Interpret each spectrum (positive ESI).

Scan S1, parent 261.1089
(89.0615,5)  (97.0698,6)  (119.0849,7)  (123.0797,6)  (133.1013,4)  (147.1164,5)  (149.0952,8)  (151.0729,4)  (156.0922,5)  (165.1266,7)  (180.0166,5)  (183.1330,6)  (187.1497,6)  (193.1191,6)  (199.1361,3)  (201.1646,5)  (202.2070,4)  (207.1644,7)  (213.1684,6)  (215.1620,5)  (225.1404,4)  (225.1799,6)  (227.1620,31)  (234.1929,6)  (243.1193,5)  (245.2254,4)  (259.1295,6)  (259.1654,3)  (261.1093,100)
Fragments with one fitting formula: 147.1164 C11H15+, 133.1013 C10H13+, 119.0849 C9H11+. Elutes at 6.0 min.

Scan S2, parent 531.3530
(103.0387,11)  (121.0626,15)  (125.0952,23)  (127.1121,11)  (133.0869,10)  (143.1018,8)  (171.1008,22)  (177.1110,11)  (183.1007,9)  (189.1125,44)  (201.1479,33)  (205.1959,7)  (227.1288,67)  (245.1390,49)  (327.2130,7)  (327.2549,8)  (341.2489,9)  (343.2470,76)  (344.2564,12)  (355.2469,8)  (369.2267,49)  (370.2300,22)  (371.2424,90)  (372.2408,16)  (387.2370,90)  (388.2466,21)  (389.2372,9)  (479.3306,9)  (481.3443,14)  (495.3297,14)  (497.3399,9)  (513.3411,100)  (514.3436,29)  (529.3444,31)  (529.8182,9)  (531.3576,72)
Ranked ion formulas (unconfirmed): C29H47N4O5+ (88% of fragment height). Losses from the precursor: H2O to 513.3411, 2 H2O to 495.3297. Fragments with one fitting formula: 127.1121 C8H15O+, 103.0387 C4H7O3+. Elutes at 6.6 min.

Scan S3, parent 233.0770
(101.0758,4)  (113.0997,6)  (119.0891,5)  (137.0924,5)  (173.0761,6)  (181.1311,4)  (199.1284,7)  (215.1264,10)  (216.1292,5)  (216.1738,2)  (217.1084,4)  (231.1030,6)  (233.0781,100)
Tentative composition C11H14NaO4+. This scan alone may not settle the call. Elutes at 6.0 min.

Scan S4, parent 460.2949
(103.0442,5)  (109.1000,9)(C8H13+)  (117.0888,5)  (120.0771,4)  (133.0840,10)  (147.1220,5)  (167.0728,7)(C6H15O3S+)  (173.1420,5)  (177.1283,5)  (185.0079,5)  (189.1031,5)  (195.1226,29)(C8H19O5+)  (196.1301,5)  (203.1149,6)  (209.1285,5)  (265.2492,5)  (269.2215,7)  (278.1790,4)  (291.1952,5)  (294.2198,8)  (307.1942,5)  (325.1726,6)  (334.2065,4)  (363.3110,100)(C20H43O5+)  (364.3094,21)  (368.7442,5)  (380.3365,23)  (380.3918,4)  (381.3417,8)  (393.2615,5)  (425.3297,5)  (437.1790,6)  (440.3080,4)  (442.3372,4)  (457.2738,8)  (458.2779,15)
Tentatively CCCCCCCCCCCCOCCOCCOCCOCCOS(=O)(=O)O or a related isomer (C20H42O8S, [M+NH4]+). This scan alone may not settle the call. Estimated probability 0.55. Elutes at 6.2 min.
Possible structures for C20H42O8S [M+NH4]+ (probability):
  CCCCCCCCCCCCOCCOCCOCCOCCOS(=O)(=O)O 0.55
  not listed 0.45

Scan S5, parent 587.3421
(97.0996,5)  (107.0866,6)  (125.0941,17)  (153.0884,7)  (171.0997,26)(C9H15O3+)  (189.1111,40)(C9H17O4+)  (190.1143,6)  (227.1270,100)(C12H19O4+)  (228.1308,14)  (245.1387,12)(C12H21O5+)  (293.2098,5)(C18H29O3+)  (313.2704,8)(C19H37O3+)  (369.2232,6)(C20H33O6+)  (379.2495,7)(C22H35O5+)  (381.2287,14)(C21H33O6+)  (385.2586,6)(C21H37O6+)  (387.2391,5)(C20H35O7+)  (397.2228,37)(C21H33O7+)  (398.2299,10)(C21H34O7+•)  (399.2374,99)(C21H35O7+)  (400.2429,16)  (401.2341,12)(C17H37O10+)  (409.2549,6)(C23H37O6+)  (415.2314,62)(C21H35O8+)  (416.2383,10)  (551.3223,21)(C30H47O9+)  (552.3248,10)  (553.3239,6)  (553.3539,5)  (555.3568,11)  (569.3323,76)(C30H49O10+)  (570.3389,15)(C30H50O10+•)  (571.3481,5)  (584.4360,8)  (585.3326,6)  (585.3784,9)
Tentative composition C30H51O11+. Elutes at 5.8 min.

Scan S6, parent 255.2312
(81.0646,8)  (85.1006,12)(C6H13+)  (91.0564,7)  (97.0650,7)(C6H9O+)  (97.1018,22)(C7H13+)  (99.1176,13)(C7H15+)  (107.0844,12)(C8H11+)  (109.1031,15)  (111.1168,11)(C8H15+)  (115.0757,16)(C6H11O2+)  (127.1499,9)  (129.0896,11)(C7H13O2+)  (135.1172,17)(C10H15+)  (137.1297,10)  (138.1367,8)  (140.0890,7)  (143.1051,18)(C8H15O2+)  (149.1291,9)  (151.1479,10)(C11H19+)  (153.1284,19)  (153.1618,7)  (164.0781,7)  (171.1436,14)  (177.1641,7)(C13H21+)  (180.1423,7)  (181.1610,13)  (185.1528,14)(C11H21O2+)  (191.1780,15)(C14H23+)  (203.1759,13)  (219.2106,100)(C16H27+)  (220.2122,12)  (237.1800,15)  (237.2186,79)  (238.2197,17)  (239.1612,7)  (255.2301,43)(C16H31O2+ (precursor))
Probably FA 16:1, C16H30O2, as [M+H]+. Estimated probability 0.84. Elutes at 6.0 min.

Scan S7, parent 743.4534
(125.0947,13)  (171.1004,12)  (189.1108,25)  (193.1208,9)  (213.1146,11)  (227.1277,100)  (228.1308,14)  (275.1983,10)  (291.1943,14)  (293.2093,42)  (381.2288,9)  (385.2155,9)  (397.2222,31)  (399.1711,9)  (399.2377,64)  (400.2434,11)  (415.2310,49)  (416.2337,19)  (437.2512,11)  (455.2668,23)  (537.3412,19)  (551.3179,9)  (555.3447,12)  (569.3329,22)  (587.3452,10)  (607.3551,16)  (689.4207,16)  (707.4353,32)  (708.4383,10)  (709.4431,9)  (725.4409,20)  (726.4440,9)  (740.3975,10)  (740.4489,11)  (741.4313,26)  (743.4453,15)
Losses from the precursor: H2O to 725.4409, 3 H2O to 689.4207. Elutes at 6.1 min.

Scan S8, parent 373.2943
(93.0725,5)  (95.0860,13)(C7H11+)  (97.0626,5)  (109.1009,8)(C8H13+)  (123.1160,10)(C9H15+)  (133.1001,7)(C10H13+)  (135.1201,5)  (137.1364,7)  (143.1085,8)  (151.1119,5)(C10H15O+)  (151.1492,8)  (159.0859,5)  (161.1316,18)(C12H17+)  (163.1451,7)  (165.1275,5)(C11H17O+)  (165.1646,6)  (179.1761,6)  (189.1636,8)(C14H21+)  (219.2100,6)  (245.2243,55)(C18H29+)  (246.2281,9)  (255.2282,7)  (263.2371,100)(C18H31O+)  (264.2385,32)  (281.2480,6)(C18H33O2+)  (299.2518,5)  (319.2650,6)  (329.1912,6)  (337.2010,5)  (337.2741,36)(C21H37O3+)  (338.2795,9)  (339.2521,7)(C20H35O4+)  (355.2833,19)(C21H39O4+)  (356.2903,9)  (371.2399,21)  (371.3226,5)
C21H41O5+; most likely C21H40O5 as [M+H]+. No structure assigned. Estimated probability 0.93. Elutes at 5.9 min.

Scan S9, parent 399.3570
(296.2939,100)(C19H38NO+)  (297.2969,20)  (399.3583,20)(C23H47N2O3+ (precursor))
Likely pendecamaine, CCCCCCCCCCCCCCCC(=O)NCCC[N+](C)(C)CC(=O)[O-] or a close isomer (C23H46N2O3, [M+H]+). Estimated probability 0.80. Elutes at 6.0 min.
Possible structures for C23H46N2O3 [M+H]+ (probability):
  pendecamaine, CCCCCCCCCCCCCCCC(=O)NCCC[N+](C)(C)CC(=O)[O-] 0.80
  not listed 0.20

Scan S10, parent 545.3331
(117.0903,8)(C6H13O2+)  (127.1123,19)(C8H15O+)  (149.0580,12)(C9H9O2+)  (157.0878,23)  (167.1084,8)  (175.0957,14)(C8H15O4+)  (189.1111,31)(C9H17O4+)  (213.1118,45)(C11H17O4+)  (214.1155,19)  (217.1411,11)(C11H21O4+)  (218.1415,8)  (227.1279,66)(C12H19O4+)  (228.1319,12)  (245.1403,10)  (297.1673,9)(C16H25O5+)  (353.2332,8)(C20H33O5+)  (357.2279,89)(C19H33O6+)  (358.2278,14)  (371.2383,38)  (372.2431,19)  (383.2058,70)(C20H31O7+)  (384.2115,24)  (401.2150,100)(C20H33O8+)  (403.2118,8)  (421.2628,8)  (431.2793,8)(C26H39O5+)  (451.3640,8)  (468.3943,16)  (507.3313,9)  (507.3657,10)  (509.3377,15)  (525.3389,15)  (527.3232,81)(C28H47O9+)  (528.3356,20)  (529.3939,8)  (543.3286,16)
Tentative composition C28H49O10+. Elutes at 6.4 min.

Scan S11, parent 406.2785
(109.1012,3)  (125.0960,11)(C8H13O+)  (127.1106,4)(C8H15O+)  (171.1033,4)  (189.1127,13)(C9H17O4+)  (201.1488,37)(C11H21O3+)  (202.1544,6)  (227.1277,43)  (228.1286,5)  (245.1379,25)(C12H21O5+)  (246.1439,5)  (371.2436,100)(C20H35O6+)  (372.2485,21)  (387.2535,4)  (389.2470,6)  (404.2489,7)
Tentative composition C20H40NO7+. Elutes at 5.8 min.

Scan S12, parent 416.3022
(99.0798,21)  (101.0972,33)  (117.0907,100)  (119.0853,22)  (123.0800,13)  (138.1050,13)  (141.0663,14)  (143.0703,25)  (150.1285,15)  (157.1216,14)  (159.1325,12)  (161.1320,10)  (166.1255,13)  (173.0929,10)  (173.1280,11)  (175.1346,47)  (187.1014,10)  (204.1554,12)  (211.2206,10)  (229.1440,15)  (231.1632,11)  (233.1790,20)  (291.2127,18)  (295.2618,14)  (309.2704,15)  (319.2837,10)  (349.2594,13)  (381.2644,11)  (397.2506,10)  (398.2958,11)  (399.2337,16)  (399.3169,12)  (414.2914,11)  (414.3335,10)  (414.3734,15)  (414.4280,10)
Losses from the precursor: H2O + NH3 to 381.2644. Fragments with one fitting formula: 161.1320 C12H17+, 119.0853 C9H11+. Elutes at 6.4 min.

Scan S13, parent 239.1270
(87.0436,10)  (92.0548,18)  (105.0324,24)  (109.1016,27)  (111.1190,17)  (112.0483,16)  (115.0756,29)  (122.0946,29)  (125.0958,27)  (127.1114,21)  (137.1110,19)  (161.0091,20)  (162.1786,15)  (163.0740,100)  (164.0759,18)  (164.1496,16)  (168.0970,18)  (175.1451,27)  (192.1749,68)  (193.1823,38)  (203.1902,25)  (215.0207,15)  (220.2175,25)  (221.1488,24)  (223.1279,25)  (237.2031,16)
Tentative composition C13H19O4+. Elutes at 6.0 min.

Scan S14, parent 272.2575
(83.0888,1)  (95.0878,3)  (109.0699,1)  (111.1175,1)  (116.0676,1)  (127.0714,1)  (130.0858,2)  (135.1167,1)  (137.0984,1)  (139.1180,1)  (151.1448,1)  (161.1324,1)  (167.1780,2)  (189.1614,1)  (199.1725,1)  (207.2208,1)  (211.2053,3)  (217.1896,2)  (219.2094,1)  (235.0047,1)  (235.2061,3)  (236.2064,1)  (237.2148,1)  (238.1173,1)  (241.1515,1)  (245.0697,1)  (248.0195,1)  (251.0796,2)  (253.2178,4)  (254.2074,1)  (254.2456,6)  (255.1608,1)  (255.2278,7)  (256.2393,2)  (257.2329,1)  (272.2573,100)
C16H34NO2+; most likely C16H33NO2 as [M+H]+. No structure assigned. Elutes at 6.3 min.

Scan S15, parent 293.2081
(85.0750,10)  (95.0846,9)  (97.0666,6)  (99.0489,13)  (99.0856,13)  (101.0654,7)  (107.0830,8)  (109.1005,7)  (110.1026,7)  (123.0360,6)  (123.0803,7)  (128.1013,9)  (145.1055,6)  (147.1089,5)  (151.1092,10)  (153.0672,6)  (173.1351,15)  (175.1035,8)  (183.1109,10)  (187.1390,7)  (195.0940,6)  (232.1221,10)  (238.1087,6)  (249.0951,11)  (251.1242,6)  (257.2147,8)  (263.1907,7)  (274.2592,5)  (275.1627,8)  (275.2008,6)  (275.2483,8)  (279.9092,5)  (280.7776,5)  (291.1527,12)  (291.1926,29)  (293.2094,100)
The ion is C16H30NaO3+. This ion alone may not settle the call. Elutes at 6.2 min.

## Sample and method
Source given for the study: Homo sapiens
Acquired on: maXis
Preparation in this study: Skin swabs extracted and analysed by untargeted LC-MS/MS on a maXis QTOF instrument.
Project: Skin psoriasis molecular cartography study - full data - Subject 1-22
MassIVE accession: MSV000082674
